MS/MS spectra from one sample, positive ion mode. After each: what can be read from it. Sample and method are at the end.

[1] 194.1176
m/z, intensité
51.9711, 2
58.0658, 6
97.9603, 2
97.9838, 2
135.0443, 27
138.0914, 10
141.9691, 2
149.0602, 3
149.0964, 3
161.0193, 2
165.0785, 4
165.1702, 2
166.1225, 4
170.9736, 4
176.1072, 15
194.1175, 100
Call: C11H16NO2+; most likely C11H15NO2 as [M+H]+. No structure assigned. It comes off at 8.8 min.
Assigned peaks: m/z 58.0658 C3H8N+; m/z 135.0443 C8H7O2+ (C3H9N lost); m/z 138.0914 C8H12NO+ (C3H4O lost); m/z 149.0602 C9H9O2+ (C2H7N lost); m/z 149.0964 C10H13O+ (CH3NO lost); m/z 165.0785 C9H11NO2+•; m/z 166.1225 C10H16NO+ (CO lost); m/z 176.1072 C11H14NO+ (H2O lost); m/z 194.1175 precursor

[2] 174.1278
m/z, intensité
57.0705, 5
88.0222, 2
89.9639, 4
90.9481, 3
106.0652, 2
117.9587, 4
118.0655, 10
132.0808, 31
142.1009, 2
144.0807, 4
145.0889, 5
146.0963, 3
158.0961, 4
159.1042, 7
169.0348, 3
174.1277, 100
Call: [M+H]+ of C12H15N; best candidate, uncertain: 2,2,4-Trimethyl-1,2-dihydroquinoline, CC1=CC(C)(C)Nc2ccccc21. It comes off at 7.2 min.
Chance of each structure for C12H15N [M+H]+: 2,2,4-Trimethyl-1,2-dihydroquinoline, CC1=CC(C)(C)Nc2ccccc21 0.62; 3-tert-butyl-1H-indole, CC(C)(C)c1c[nH]c2ccccc12 0.06; 2-tert-butyl-3H-indole, CC(C)(C)C1=Nc2ccccc2C1 0.04; other 0.28
Assigned peaks: m/z 57.0705 C4H9+; m/z 106.0652 C7H8N+ (C5H8 lost); m/z 118.0655 C8H8N+ (C4H8 lost); m/z 132.0808 C9H10N+ (C3H6 lost); m/z 144.0807 C10H10N+ (C2H6 lost); m/z 145.0889 C10H11N+•; m/z 146.0963 C10H12N+ (C2H4 lost); m/z 158.0961 C11H12N+ (CH4 lost); m/z 159.1042 C11H13N+•; m/z 174.1277 precursor

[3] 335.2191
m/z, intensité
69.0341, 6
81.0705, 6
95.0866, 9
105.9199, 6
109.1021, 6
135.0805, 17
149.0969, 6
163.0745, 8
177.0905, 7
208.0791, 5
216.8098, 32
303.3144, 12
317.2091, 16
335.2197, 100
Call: Ion formula probably C18H32NaO4+. This spectrum alone may not be enough to confirm it. It comes off at 8.0 min.
Chance of each structure for C18H32O4 [M+Na]+: 9-hydroxy-9-[(1E,3Z)-nona-1,3-dienoxy]nonanoic acid, CCCCCC=CC=COC(O)CCCCCCCC(=O)O 0.05; other 0.95
Assigned peaks: m/z 69.0341 C4H5O+; m/z 81.0705 C6H9+; m/z 95.0866 C7H11+; m/z 109.1021 C8H13+; m/z 135.0805 C9H11O+; m/z 149.0969 C10H13O+; m/z 177.0905 C11H13O2+; m/z 317.2091 C18H30NaO3+ (H2O lost); m/z 335.2197 precursor

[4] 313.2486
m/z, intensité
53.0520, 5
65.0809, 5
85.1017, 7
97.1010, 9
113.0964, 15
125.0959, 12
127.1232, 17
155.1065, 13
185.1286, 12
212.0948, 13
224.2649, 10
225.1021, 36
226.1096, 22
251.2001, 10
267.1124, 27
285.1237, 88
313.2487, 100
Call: Small ions: 127.1232 C7H15N2+, 113.0964 C7H13O+, 97.1010 C7H13+, 85.1017 C6H13+. It comes off at 7.1 min.

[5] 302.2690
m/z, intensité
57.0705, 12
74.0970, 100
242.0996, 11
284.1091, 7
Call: C17H36NO3+; most likely C17H35NO3 as [M+H]+. No structure assigned. It comes off at 7.0 min.
Chance of each structure: 12-hydroxydodecyl N-butylcarbamate, CCCCNC(=O)OCCCCCCCCCCCCO as [M+H]+ 0.25; 11-(pentoxymethoxy)undec-10-enal, CCCCCOCOC=CCCCCCCCCC=O as [M+NH4]+ 0.06; 6-(decoxymethoxy)hex-5-enal, CCCCCCCCCCOCOC=CCCCC=O as [M+NH4]+ 0.04; 7-(nonoxymethoxy)hept-6-enal, CCCCCCCCCOCOC=CCCCCC=O as [M+NH4]+ 0.04; other 0.61
Assigned peaks: m/z 57.0705 C4H9+; m/z 74.0970 C4H12N+

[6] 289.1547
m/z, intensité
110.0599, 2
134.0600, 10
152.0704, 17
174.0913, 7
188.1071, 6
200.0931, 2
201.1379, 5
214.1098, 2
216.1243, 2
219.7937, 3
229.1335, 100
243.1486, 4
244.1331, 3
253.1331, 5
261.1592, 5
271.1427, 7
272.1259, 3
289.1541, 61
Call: C16H21N2O3+; most likely C16H20N2O3 as [M+H]+. No structure assigned. It comes off at 8.4 min.
Assigned peaks: m/z 134.0600 C8H8NO+; m/z 152.0704 C8H10NO2+; m/z 174.0913 C11H12NO+; m/z 188.1071 C12H14NO+; m/z 229.1335 C14H17N2O+ (C2H4O2 lost); m/z 289.1541 precursor

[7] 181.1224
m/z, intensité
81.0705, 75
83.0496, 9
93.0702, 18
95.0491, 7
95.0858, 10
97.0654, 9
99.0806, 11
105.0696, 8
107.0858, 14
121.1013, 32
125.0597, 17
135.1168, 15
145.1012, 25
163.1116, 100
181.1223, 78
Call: [M+H]+ of C11H16O2, probably Dihydroactinidiolide, CC1(C)CCCC2(C)OC(=O)C=C12. Likely class: Benzofurans. It comes off at 8.2 min.
Chance of each structure for C11H16O2 [M+H]+: Dihydroactinidiolide, CC1(C)CCCC2(C)OC(=O)C=C12 0.79; other 0.21
Assigned peaks: m/z 81.0705 C6H9+; m/z 83.0496 C5H7O+ (C6H10O lost); m/z 93.0702 C7H9+ (C4H8O2 lost); m/z 95.0491 C6H7O+ (C5H10O lost); m/z 95.0858 C7H11+ (C4H6O2 lost); m/z 97.0654 C6H9O+ (C5H8O lost); m/z 99.0806 C6H11O+ (C5H6O lost); m/z 105.0696 C8H9+ (C3H8O2 lost); m/z 107.0858 C8H11+ (C3H6O2 lost); m/z 121.1013 C9H13+ (C2H4O2 lost); m/z 125.0597 C7H9O2+ (C4H8 lost); m/z 135.1168 C10H15+ (CH2O2 lost); m/z 145.1012 C11H13+ (2 H2O lost); m/z 163.1116 C11H15O+ (H2O lost); m/z 181.1223 precursor

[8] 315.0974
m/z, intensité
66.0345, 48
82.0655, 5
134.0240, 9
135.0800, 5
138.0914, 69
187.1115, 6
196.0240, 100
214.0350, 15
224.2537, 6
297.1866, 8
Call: Small ions: 82.0655 C5H8N+, 66.0345 C4H4N+. It comes off at 9.3 min.

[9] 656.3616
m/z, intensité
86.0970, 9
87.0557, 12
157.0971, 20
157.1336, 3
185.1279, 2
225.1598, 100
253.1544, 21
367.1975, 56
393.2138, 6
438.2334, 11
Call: Small ions: 87.0557 C3H7N2O+, 86.0970 C5H12N+. It comes off at 8.0 min.

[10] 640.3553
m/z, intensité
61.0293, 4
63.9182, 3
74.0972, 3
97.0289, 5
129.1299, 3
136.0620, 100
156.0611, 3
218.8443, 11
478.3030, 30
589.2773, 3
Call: Ion formula probably C30H50N5O10+. It comes off at 7.3 min.
Assigned peaks: m/z 61.0293 C2H5O2+; m/z 97.0289 C5H5O2+; m/z 136.0620 C5H6N5+

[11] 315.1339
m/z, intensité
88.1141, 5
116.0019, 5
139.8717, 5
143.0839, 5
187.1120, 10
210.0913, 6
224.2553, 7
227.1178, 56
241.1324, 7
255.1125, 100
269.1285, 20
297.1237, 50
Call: C17H19N2O4+; most likely C17H18N2O4 as [M+H]+. No structure assigned. It comes off at 7.9 min.
Assigned peaks: m/z 187.1120 C13H15O+; m/z 210.0913 C14H12NO+; m/z 227.1178 C14H15N2O+ (C3H4O3 lost); m/z 269.1285 C16H17N2O2+ (CH2O2 lost); m/z 297.1237 C17H17N2O3+ (H2O lost)

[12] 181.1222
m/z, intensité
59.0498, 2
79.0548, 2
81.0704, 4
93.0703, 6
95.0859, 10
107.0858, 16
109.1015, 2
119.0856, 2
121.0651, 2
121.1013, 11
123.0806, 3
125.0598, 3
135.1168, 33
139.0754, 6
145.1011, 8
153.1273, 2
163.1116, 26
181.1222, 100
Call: [M+H]+ of C11H16O2, probably Dihydroactinidiolide, CC1(C)CCCC2(C)OC(=O)C=C12. It comes off at 9.0 min.
Chance of each structure for C11H16O2 [M+H]+: Dihydroactinidiolide, CC1(C)CCCC2(C)OC(=O)C=C12 0.84; other 0.16
Assigned peaks: m/z 59.0498 C3H7O+; m/z 79.0548 C6H7+; m/z 81.0704 C6H9+; m/z 93.0703 C7H9+ (C4H8O2 lost); m/z 95.0859 C7H11+ (C4H6O2 lost); m/z 107.0858 C8H11+ (C3H6O2 lost); m/z 109.1015 C8H13+ (C3H4O2 lost); m/z 119.0856 C9H11+ (C2H6O2 lost); m/z 121.0651 C8H9O+ (C3H8O lost); m/z 121.1013 C9H13+ (C2H4O2 lost); m/z 123.0806 C8H11O+ (C3H6O lost); m/z 125.0598 C7H9O2+ (C4H8 lost); m/z 135.1168 C10H15+ (CH2O2 lost); m/z 139.0754 C8H11O2+ (C3H6 lost); m/z 145.1011 C11H13+ (2 H2O lost); m/z 153.1273 C10H17O+ (CO lost); m/z 163.1116 C11H15O+ (H2O lost); m/z 181.1222 precursor

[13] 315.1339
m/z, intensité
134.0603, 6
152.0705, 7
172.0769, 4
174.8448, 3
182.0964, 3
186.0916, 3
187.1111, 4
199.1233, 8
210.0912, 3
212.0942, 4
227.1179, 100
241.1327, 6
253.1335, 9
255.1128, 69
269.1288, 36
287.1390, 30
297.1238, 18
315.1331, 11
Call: Tentatively C=CC1=C(C)C(=O)NC1=Cc1[nH]c(C=O)c(CCC(=O)O)c1C or a related isomer (C17H18N2O4, [M+H]+). It comes off at 7.4 min.
Chance of each structure for C17H18N2O4 [M+H]+: C=CC1=C(C)C(=O)NC1=Cc1[nH]c(C=O)c(CCC(=O)O)c1C 0.31; C=CC1=C(C)C(=Cc2[nH]c(C=O)c(CCC(=O)O)c2C)NC1=O 0.23; other 0.46
Assigned peaks: m/z 134.0603 C8H8NO+; m/z 152.0705 C8H10NO2+; m/z 172.0769 C11H10NO+; m/z 199.1233 C13H15N2+; m/z 227.1179 C14H15N2O+ (C3H4O3 lost); m/z 253.1335 C16H17N2O+ (CH2O3 lost); m/z 255.1128 C15H15N2O2+ (C2H4O2 lost); m/z 269.1288 C16H17N2O2+ (CH2O2 lost); m/z 287.1390 C16H19N2O3+ (CO lost); m/z 297.1238 C17H17N2O3+ (H2O lost); m/z 315.1331 precursor

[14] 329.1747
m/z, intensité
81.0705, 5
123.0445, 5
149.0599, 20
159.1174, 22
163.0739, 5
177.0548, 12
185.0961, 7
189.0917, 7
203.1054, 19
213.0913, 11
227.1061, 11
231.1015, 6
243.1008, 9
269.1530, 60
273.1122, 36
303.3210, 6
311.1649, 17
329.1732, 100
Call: Precursor loses H2O to 311.1649, C4H8 to 273.1122. Small ions: 159.1174 C12H15+, 123.0445 C7H7O2+, 81.0705 C6H9+. It comes off at 7.7 min.

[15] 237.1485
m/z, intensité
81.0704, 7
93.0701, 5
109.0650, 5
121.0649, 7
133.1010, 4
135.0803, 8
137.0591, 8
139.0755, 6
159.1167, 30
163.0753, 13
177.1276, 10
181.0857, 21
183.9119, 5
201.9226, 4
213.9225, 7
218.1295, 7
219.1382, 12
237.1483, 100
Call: C14H21O3+; most likely C14H20O3 as [M+H]+. No structure assigned. It comes off at 7.7 min.
Assigned peaks: m/z 81.0704 C6H9+; m/z 93.0701 C7H9+; m/z 109.0650 C7H9O+; m/z 121.0649 C8H9O+; m/z 133.1010 C10H13+; m/z 135.0803 C9H11O+; m/z 137.0591 C8H9O2+; m/z 139.0755 C8H11O2+ (C6H10O lost); m/z 159.1167 C12H15+ (C2H6O3 lost); m/z 163.0753 C10H11O2+ (C4H10O lost); m/z 177.1276 C12H17O+ (C2H4O2 lost); m/z 181.0857 C10H13O3+ (C4H8 lost); m/z 219.1382 C14H19O2+ (H2O lost); m/z 237.1483 precursor

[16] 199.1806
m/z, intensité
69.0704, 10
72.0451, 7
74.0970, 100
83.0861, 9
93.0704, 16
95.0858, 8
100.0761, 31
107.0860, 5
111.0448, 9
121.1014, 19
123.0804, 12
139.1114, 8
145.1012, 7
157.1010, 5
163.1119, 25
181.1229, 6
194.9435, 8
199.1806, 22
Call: C11H23N2O+; most likely C11H22N2O as [M+H]+. No structure assigned. Likely class: Organic carbonic acids and derivatives. A better scan would help confirm this. It comes off at 7.0 min.
Chance of each structure for C11H22N2O [M+H]+: 3-cyclohexyl-1,1-diethylurea, CCN(CC)C(=O)NC1CCCCC1 0.18; other 0.82
Assigned peaks: m/z 69.0704 C5H9+; m/z 72.0451 C3H6NO+; m/z 74.0970 C4H12N+; m/z 83.0861 C6H11+; m/z 93.0704 C7H9+; m/z 95.0858 C7H11+; m/z 100.0761 C5H10NO+ (C6H13N lost); m/z 107.0860 C8H11+ (C3H12N2O lost); m/z 121.1014 C9H13+ (C2H10N2O lost); m/z 139.1114 C9H15O+ (C2H8N2 lost); m/z 199.1806 precursor

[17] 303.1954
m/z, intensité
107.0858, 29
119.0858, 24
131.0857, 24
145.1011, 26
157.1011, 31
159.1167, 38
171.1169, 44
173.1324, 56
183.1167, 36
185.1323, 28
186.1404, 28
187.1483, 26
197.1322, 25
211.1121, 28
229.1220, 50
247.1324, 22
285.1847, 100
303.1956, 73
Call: Composition C19H27O3+; not identified further. It comes off at 8.2 min.
Assigned peaks: m/z 107.0858 C8H11+; m/z 119.0858 C9H11+; m/z 131.0857 C10H11+; m/z 145.1011 C11H13+; m/z 157.1011 C12H13+; m/z 159.1167 C12H15+; m/z 171.1169 C13H15+; m/z 173.1324 C13H17+; m/z 183.1167 C14H15+; m/z 185.1323 C14H17+; m/z 186.1404 C14H18+•; m/z 187.1483 C14H19+; m/z 197.1322 C15H17+; m/z 229.1220 C15H17O2+ (C4H10O lost); m/z 303.1956 precursor

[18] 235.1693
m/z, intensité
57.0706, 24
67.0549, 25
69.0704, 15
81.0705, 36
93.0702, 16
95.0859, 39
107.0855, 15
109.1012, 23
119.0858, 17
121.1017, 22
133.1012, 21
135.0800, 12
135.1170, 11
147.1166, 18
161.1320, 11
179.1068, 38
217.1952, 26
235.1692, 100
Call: C15H23O2+; most likely C15H22O2 as [M+H]+. No structure assigned. It comes off at 8.9 min.
Assigned peaks: m/z 57.0706 C4H9+; m/z 67.0549 C5H7+; m/z 69.0704 C5H9+; m/z 81.0705 C6H9+; m/z 93.0702 C7H9+; m/z 95.0859 C7H11+; m/z 107.0855 C8H11+; m/z 109.1012 C8H13+; m/z 119.0858 C9H11+; m/z 121.1017 C9H13+; m/z 133.1012 C10H13+; m/z 135.0800 C9H11O+; m/z 135.1170 C10H15+; m/z 147.1166 C11H15+ (C4H8O2 lost); m/z 161.1320 C12H17+ (C3H6O2 lost); m/z 179.1068 C11H15O2+ (C4H8 lost); m/z 235.1692 precursor

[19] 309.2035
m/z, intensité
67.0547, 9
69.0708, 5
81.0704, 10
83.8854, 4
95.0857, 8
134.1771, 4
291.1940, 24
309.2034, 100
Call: Ion formula probably C16H30NaO4+. It comes off at 8.7 min.
Assigned peaks: m/z 67.0547 C5H7+; m/z 69.0708 C5H9+; m/z 81.0704 C6H9+; m/z 95.0857 C7H11+; m/z 291.1940 C16H28NaO3+ (H2O lost); m/z 309.2034 precursor

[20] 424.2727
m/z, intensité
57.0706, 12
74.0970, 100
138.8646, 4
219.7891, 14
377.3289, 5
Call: Candidate ion formulas, none certain: C20H42NO6S+, score 0.20. Small ions: 74.0970 C4H12N+. It comes off at 9.7 min.

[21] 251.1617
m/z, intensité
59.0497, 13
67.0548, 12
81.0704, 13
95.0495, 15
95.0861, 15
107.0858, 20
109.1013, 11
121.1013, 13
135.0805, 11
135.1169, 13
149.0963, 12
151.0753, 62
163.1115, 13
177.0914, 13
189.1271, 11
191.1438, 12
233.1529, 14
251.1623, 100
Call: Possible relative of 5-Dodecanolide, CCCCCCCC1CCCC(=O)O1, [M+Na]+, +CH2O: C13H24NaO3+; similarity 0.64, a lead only. Precursor loses H2O to 233.1529. Small ions: 109.1013 C8H13+, 95.0861 C7H11+, 81.0704 C6H9+, 67.0548 C5H7+, 59.0497 C3H7O+. It comes off at 7.3 min.

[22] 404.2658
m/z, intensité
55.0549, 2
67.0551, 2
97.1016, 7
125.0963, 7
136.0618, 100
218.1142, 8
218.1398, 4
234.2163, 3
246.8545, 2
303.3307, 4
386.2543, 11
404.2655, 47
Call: C21H34N5O3+; most likely C21H33N5O3 as [M+H]+. No structure assigned. Likely class: Imidazopyrimidines. It comes off at 7.5 min.
Chance of each structure for C21H33N5O3 [M+H]+: O=C(O)CCCCCCCCCCCCCCC(=O)Nc1ncnc2nc[nH]c12 (in silico) 0.23; other 0.77
Assigned peaks: m/z 97.1016 C7H13+; m/z 125.0963 C8H13O+; m/z 136.0618 C5H6N5+; m/z 218.1398 C11H16N5+; m/z 404.2655 precursor

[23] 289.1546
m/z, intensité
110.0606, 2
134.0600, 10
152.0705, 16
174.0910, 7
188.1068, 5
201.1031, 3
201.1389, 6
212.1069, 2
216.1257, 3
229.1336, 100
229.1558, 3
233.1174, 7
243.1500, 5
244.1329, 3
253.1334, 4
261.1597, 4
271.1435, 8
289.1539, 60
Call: C16H21N2O3+; most likely C16H20N2O3 as [M+H]+. No structure assigned. It comes off at 7.2 min.
Assigned peaks: m/z 134.0600 C8H8NO+; m/z 152.0705 C8H10NO2+; m/z 174.0910 C11H12NO+; m/z 188.1068 C12H14NO+; m/z 201.1389 C13H17N2+ (C3H4O3 lost); m/z 229.1336 C14H17N2O+ (C2H4O2 lost); m/z 233.1174 C14H17O3+ (C2H4N2 lost); m/z 243.1500 C15H19N2O+ (CH2O2 lost); m/z 289.1539 precursor

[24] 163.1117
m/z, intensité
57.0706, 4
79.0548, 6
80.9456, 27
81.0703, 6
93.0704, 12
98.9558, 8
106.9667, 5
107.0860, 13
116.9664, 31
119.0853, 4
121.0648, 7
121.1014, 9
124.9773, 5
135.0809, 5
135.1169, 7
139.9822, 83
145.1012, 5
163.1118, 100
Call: Ion formula probably C11H15O+. Much of the strong signal is not assigned to this ion. It comes off at 9.3 min.

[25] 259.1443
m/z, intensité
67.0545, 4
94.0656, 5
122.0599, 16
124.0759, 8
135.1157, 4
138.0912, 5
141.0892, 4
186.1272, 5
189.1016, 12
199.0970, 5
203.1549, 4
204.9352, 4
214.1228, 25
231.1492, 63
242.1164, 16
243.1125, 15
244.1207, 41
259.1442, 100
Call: C15H19N2O2+; most likely C15H18N2O2 as [M+H]+. No structure assigned. It comes off at 7.5 min.
Assigned peaks: m/z 67.0545 C5H7+; m/z 94.0656 C6H8N+; m/z 122.0599 C7H8NO+; m/z 124.0759 C7H10NO+; m/z 138.0912 C8H12NO+; m/z 203.1549 C13H19N2+ (C2O2 lost); m/z 214.1228 C14H16NO+ (CH3NO lost); m/z 231.1492 C14H19N2O+ (CO lost); m/z 244.1207 C14H16N2O2+•; m/z 259.1442 precursor

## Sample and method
Sample origin: Synechococcus elongatus PCC 6301
Mass spectrometer: Q Exactive HF
Study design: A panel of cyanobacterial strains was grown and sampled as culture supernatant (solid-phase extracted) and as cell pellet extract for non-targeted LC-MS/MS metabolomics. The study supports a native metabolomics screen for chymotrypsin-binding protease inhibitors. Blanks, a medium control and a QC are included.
Preparation in this study: Supernatant SPE or methanol-water (4:1) cell pellet extraction; Kinetex C18 micro-flow column, positive ESI, data-dependent MS/MS on Q Exactive HF.
Sample metadata: method: C18 reverse phase, positive ESI, Q Exactive HF; material: culture supernatant (SPE); extract: solid-phase extraction of supernatant
Title: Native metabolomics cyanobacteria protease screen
